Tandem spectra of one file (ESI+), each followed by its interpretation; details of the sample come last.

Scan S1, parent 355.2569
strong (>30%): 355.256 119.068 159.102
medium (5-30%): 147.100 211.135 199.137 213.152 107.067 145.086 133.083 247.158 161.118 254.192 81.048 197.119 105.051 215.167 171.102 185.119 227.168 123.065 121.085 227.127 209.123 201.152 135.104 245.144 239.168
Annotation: Small ions: 159.102 C8H15O3+. Observed at 275 s.

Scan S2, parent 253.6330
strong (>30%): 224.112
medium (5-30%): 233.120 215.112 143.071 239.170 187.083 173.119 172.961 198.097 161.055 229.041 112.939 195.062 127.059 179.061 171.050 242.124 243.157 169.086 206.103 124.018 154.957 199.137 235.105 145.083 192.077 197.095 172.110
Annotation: No annotation. Observed at 280 s.

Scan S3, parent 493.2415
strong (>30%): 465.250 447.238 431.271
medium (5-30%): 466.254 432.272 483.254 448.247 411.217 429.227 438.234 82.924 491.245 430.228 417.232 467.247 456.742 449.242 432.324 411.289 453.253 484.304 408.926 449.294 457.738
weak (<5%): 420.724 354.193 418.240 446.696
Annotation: Mass differences fit CH2O2 + H2O to 429.227. Best ion formula, uncertain: C27H33N4O5+. This scan alone may not settle the call. Observed at 284 s.

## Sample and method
Instrument: maXis
Study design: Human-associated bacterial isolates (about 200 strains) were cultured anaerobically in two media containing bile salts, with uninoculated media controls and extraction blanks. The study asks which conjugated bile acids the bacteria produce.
Run type: medium control
Extract: methanol
Medium: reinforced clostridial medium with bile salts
Strain: Propionibacterium acnes HL013PA2
Time: 72 h anaerobic incubation
Method: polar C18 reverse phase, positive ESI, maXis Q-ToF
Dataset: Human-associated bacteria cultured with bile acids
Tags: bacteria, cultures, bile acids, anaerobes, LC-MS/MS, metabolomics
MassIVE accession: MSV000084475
